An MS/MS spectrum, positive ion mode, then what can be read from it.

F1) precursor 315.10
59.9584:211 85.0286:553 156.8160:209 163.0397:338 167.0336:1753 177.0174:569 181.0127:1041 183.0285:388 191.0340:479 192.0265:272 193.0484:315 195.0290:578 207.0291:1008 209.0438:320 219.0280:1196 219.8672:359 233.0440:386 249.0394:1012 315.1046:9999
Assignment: Likely calcium adduct ion: CaC9H24N2O5Cl+. tR 1.0 min.

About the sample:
Sample origin: Euphorbiaceae
MS platform: Q-Exactive Plus
Preparation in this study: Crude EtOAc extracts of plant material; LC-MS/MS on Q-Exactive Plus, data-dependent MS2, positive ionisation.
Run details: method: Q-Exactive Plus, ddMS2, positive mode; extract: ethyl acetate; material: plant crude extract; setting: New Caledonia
Data set: New Caledonian Euphorbiaceae part2
